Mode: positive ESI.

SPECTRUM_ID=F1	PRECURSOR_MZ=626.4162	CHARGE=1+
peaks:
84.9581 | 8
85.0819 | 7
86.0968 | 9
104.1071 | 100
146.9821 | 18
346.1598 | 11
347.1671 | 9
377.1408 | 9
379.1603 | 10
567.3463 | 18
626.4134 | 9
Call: Tentative composition C32H62NNaO7P+. Likely class: Glycerophospholipids. (p = 0.67). Elutes at 7.8 min.
Fragment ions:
626.4134: precursor
146.9821: C2H5NaO4P+
104.1071: C5H14NO+
86.0968: C5H12N+

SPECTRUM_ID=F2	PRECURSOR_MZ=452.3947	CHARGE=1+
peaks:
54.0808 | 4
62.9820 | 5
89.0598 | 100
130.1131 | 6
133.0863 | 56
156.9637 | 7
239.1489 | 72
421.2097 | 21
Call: [M+NH4]+ of C24H50O6; probably CCCCCCCCCCCCCCOCCOCCOCCOCCOCCO or a near isomer. Likely class: Organooxygen compounds. (p = 0.73). Elutes at 7.7 min.
Fragment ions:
239.1489: C10H23O6+
Chance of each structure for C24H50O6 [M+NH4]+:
73% CCCCCCCCCCCCCCOCCOCCOCCOCCOCCO
27% something else

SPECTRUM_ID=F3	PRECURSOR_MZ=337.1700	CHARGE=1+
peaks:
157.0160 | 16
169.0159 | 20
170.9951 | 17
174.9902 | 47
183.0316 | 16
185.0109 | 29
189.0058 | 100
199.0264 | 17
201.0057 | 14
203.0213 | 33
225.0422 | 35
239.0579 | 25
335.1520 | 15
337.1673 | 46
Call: Reads as nickel adduct ion (NiC15H35O2S+). (p = 0.66). Elutes at 7.8 min.

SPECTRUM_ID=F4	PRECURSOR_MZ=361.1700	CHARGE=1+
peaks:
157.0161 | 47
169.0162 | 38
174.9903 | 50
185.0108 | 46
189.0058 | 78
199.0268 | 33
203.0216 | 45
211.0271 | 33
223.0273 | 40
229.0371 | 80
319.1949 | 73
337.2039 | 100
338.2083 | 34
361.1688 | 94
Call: Reads as calcium adduct ion (CaC16H32NO3Cl+). (p = 0.58). Elutes at 7.8 min.

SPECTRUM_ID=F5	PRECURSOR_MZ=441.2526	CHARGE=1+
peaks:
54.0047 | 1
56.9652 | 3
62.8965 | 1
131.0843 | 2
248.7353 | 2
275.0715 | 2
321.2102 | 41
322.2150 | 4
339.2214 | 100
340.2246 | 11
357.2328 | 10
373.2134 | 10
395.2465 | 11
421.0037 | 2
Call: Formula candidates: C20H43O6P2+ (score 0.64, explains 77%). If right, neutral C20H42O6P2, [M+H]+. Assuming C20H43O6P2+: peaks explained: 395.2465 C19H41O4P2+, 357.2328 C16H39O4P2+, 339.2214 C16H37O3P2+. Mass differences fit CH2O2 to 395.2465. Elutes at 7.8 min.

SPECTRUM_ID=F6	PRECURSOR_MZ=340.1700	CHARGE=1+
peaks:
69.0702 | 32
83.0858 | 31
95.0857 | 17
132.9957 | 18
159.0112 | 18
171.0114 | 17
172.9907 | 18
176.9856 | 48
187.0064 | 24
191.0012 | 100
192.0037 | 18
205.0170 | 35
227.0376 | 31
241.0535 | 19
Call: Small ions: 95.0857 C7H11+, 83.0858 C6H11+, 69.0702 C5H9+. Elutes at 7.8 min.

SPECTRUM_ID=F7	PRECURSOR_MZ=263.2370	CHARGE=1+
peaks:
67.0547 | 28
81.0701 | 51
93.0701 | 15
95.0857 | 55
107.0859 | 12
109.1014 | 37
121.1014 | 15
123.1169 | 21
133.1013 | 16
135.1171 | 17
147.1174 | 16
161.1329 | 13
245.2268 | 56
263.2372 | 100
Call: Ion formula C18H31O+; adduct and structure open. Likely class: Fatty Acyls. (p = 1.00). Elutes at 7.8 min.
Fragment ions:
263.2372: precursor
245.2268: C18H29+ loss of H2O
161.1329: C12H17+
147.1174: C11H15+
135.1171: C10H15+
133.1013: C10H13+
123.1169: C9H15+
121.1014: C9H13+
109.1014: C8H13+
107.0859: C8H11+
95.0857: C7H11+
93.0701: C7H9+
81.0701: C6H9+
67.0547: C5H7+

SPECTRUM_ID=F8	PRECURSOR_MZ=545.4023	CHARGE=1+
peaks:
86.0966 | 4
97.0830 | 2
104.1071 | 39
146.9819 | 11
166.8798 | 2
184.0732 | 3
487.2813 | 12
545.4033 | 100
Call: Small ions: 104.1071 C5H14NO+, 86.0966 C5H12N+. Commonly read as 104.1071 (choline), though other structures fit. Elutes at 7.7 min.

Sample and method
Source: Mus musculus
Mass spectrometer: Q Exactive
Study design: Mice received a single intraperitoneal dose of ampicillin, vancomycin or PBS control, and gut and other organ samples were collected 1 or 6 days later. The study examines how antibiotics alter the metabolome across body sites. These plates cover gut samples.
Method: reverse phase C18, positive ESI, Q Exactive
Material: colon
Extract: methanol-water (1:1)
Dataset: ABX 3D Mouse Plates 1-16
